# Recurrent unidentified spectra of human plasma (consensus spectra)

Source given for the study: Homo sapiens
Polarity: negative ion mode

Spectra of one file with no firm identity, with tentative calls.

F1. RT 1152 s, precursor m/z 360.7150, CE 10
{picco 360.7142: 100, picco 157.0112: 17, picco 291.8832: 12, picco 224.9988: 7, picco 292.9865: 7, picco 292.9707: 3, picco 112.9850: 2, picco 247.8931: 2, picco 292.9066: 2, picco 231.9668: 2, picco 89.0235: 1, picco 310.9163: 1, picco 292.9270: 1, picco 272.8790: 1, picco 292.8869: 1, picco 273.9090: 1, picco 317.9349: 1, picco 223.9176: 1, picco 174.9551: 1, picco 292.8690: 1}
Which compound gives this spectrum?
Likely inorganic or metal-containing ion.

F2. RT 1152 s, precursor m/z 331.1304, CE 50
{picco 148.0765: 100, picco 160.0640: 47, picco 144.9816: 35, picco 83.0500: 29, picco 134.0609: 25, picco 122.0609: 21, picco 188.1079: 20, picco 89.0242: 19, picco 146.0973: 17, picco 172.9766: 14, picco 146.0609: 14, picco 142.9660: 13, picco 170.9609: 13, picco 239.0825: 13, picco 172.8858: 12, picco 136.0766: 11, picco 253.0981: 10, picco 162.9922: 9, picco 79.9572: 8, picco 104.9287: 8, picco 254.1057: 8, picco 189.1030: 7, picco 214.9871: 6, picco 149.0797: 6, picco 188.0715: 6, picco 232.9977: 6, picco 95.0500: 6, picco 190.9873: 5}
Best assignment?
Tentative composition C17H19N2O5-.
Assigned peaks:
253.0981: C15H13N2O2- loss of C2H6O3
239.0825: C14H11N2O2- loss of C3H8O3
189.1030: C11H13N2O-
188.1079: C12H14NO-
188.0715: C11H10NO2-
160.0640: C9H8N2O-•
148.0765: C9H10NO-
146.0973: C10H12N-
146.0609: C9H8NO-
136.0766: C8H10NO-
134.0609: C8H8NO-
122.0609: C7H8NO-
95.0500: C6H7O-
89.0242: C3H5O3-
83.0500: C5H7O-

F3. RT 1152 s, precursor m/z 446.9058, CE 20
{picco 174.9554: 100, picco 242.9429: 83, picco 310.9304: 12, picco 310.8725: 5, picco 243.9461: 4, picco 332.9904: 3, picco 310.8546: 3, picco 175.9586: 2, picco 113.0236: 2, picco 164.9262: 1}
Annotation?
Likely inorganic or metal-containing ion.

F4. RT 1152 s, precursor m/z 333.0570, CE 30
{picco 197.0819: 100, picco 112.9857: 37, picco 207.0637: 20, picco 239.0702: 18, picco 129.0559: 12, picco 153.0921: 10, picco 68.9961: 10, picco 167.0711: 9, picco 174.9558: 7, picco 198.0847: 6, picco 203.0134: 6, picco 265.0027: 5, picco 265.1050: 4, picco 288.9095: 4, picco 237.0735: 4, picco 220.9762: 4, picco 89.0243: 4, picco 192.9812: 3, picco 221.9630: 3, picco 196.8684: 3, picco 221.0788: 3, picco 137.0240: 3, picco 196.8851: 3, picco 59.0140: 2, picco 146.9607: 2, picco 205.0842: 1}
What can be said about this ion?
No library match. No formula scored well. Low-mass fragments fit 129.0559 C6H9O3-.

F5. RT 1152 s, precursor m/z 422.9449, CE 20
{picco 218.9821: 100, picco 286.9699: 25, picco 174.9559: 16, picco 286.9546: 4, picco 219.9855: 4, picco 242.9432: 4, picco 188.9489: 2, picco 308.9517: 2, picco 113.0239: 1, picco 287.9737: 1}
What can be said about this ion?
Likely inorganic or metal-containing ion.

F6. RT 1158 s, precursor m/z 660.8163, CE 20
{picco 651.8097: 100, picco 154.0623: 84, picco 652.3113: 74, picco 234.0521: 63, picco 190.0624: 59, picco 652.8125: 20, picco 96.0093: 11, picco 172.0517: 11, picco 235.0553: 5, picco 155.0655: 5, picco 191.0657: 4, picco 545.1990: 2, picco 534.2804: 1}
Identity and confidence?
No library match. No formula scored well. Low-mass fragments fit 154.0623 C6H8N3O2-, 96.0093 C4H2NO2-.

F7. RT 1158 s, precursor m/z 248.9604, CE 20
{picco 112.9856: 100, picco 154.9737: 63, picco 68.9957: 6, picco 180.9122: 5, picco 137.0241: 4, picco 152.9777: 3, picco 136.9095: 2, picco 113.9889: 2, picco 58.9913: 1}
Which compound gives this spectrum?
Likely inorganic or metal-containing ion.

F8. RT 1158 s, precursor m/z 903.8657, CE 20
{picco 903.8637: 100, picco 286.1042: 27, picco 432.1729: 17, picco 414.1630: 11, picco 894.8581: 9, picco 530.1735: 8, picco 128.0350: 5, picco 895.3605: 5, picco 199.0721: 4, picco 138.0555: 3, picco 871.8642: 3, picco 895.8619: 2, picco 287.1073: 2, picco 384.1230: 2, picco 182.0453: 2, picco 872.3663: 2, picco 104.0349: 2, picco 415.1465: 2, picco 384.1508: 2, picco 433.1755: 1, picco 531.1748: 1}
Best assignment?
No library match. No formula scored well. Low-mass fragments fit 138.0555 C7H8NO2-, 128.0350 C5H6NO3-, 104.0349 C3H6NO3-.

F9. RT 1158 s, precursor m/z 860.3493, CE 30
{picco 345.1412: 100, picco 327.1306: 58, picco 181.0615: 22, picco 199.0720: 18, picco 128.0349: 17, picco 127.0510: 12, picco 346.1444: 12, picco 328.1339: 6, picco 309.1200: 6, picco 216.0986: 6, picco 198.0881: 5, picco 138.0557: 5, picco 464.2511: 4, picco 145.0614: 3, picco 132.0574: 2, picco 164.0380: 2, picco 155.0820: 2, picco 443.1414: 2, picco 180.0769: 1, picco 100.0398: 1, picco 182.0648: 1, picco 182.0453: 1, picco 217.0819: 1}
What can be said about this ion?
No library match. No formula scored well. Low-mass fragments fit 138.0557 C7H8NO2-, 128.0349 C5H6NO3-, 127.0510 C5H7N2O2-.

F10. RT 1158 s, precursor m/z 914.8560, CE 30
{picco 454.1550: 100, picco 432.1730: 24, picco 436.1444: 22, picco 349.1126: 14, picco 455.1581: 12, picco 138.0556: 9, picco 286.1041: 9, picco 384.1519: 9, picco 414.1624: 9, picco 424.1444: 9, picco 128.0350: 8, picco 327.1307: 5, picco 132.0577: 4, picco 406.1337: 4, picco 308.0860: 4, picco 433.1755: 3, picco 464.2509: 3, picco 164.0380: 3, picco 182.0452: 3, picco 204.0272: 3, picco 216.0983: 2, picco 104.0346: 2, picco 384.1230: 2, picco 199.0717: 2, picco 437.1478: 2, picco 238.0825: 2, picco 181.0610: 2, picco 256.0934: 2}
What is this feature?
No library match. No formula scored well. Low-mass fragments fit 138.0556 C7H8NO2-, 128.0350 C5H6NO3-.

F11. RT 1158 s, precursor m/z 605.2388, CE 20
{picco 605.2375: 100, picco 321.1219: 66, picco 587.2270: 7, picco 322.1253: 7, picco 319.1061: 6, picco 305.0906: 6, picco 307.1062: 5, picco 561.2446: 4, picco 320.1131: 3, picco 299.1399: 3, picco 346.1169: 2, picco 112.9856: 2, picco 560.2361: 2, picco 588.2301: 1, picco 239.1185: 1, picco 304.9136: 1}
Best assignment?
C33H34N4NaO6-; most likely C32H34N4O4 as [M-H+HCOONa]-. No structure assigned. Another ion of the same compound would help confirm this.
Assigned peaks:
605.2375: C33H34N4NaO6- (precursor)
587.2270: C33H32N4NaO5- loss of H2O
321.1219: C17H18N2NaO3-
320.1131: C16H18NO6-
319.1061: C17H16N2NaO3-
307.1062: C16H16N2NaO3-
305.0906: C16H14N2NaO3-
299.1399: C17H19N2O3-

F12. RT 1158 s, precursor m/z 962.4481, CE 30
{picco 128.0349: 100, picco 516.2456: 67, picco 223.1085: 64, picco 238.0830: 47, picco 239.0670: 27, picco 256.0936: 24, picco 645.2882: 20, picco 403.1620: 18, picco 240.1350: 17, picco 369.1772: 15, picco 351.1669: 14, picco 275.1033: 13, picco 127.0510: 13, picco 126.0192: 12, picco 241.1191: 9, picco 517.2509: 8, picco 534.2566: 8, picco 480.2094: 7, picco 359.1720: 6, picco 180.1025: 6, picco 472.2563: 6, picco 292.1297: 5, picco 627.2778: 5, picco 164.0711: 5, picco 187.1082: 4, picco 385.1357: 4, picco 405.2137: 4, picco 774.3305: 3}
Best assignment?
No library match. No formula scored well. Low-mass fragments fit 128.0349 C5H6NO3-, 127.0510 C5H7N2O2-, 126.0192 C5H4NO3-.

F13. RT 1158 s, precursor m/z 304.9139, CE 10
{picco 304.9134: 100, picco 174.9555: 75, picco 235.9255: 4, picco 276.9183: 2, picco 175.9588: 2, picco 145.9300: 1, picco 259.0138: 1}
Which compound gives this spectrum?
Likely inorganic or metal-containing ion.

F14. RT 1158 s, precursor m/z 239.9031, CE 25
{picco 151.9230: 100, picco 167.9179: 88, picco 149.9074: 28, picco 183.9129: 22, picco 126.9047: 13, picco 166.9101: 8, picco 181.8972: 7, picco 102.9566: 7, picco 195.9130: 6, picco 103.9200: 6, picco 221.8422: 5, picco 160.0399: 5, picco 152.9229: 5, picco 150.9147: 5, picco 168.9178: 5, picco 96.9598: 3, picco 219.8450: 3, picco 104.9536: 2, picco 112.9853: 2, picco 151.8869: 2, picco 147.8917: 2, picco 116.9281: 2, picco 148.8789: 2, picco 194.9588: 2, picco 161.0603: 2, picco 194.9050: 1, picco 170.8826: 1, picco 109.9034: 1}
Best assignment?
Likely inorganic or metal-containing ion.

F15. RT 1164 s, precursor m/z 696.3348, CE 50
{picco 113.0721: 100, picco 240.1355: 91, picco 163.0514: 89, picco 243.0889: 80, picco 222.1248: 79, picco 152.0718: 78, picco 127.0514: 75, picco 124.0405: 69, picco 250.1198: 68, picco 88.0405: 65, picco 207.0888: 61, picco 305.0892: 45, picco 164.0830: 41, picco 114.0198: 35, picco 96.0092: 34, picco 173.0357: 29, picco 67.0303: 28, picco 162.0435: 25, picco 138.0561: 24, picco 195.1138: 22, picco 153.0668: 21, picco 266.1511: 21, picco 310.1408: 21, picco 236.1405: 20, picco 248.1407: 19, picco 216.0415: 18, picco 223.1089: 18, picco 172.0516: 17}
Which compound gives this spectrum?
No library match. No formula scored well. Low-mass fragments fit 153.0668 C7H9N2O2-, 152.0718 C8H10NO2-, 138.0561 C7H8NO2-, 127.0514 C5H7N2O2-, 124.0405 C6H6NO2-, 114.0198 C4H4NO3-, 113.0721 C5H9N2O-, 96.0092 C4H2NO2-, 88.0405 C3H6NO2-, 67.0303 C3H3N2-.

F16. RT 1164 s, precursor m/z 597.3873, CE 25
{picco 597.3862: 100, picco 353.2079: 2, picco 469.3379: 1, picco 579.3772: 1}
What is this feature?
Tentative composition C30H53N4O8-.
Assigned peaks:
597.3862: C30H53N4O8- (precursor)
579.3772: C30H51N4O7- loss of H2O
469.3379: C24H45N4O5-
353.2079: C18H29N2O5-

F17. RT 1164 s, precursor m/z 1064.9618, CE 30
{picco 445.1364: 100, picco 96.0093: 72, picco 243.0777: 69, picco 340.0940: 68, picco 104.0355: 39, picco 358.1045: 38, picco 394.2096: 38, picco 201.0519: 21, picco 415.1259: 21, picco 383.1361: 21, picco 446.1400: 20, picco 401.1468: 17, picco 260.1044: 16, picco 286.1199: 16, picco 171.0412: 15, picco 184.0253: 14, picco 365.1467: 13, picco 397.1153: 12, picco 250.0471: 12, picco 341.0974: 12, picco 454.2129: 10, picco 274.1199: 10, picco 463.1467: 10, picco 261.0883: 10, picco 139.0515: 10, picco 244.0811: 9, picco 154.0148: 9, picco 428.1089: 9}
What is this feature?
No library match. No formula scored well. Low-mass fragments fit 171.0412 C6H7N2O4-, 154.0148 C6H4NO4-, 139.0515 C6H7N2O2-, 104.0355 C3H6NO3-, 96.0093 C4H2NO2-.

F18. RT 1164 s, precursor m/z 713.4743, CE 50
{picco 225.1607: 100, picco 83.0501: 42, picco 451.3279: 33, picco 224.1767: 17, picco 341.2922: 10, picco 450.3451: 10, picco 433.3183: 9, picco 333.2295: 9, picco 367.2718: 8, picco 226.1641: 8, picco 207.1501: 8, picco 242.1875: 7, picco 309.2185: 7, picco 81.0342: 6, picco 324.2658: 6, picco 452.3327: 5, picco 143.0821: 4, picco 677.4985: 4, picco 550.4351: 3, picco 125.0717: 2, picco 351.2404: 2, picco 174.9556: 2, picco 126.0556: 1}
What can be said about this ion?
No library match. No formula scored well. Low-mass fragments fit 83.0501 C5H7O-, 81.0342 C5H5O-.

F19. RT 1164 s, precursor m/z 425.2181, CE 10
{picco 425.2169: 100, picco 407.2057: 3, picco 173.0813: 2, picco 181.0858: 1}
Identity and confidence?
C22H33O8-; most likely C22H34O8 as [M-H]-. No structure assigned.
Assigned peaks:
425.2169: C22H33O8- (precursor)
407.2057: C22H31O7- loss of H2O
181.0858: C10H13O3-
173.0813: C8H13O4-
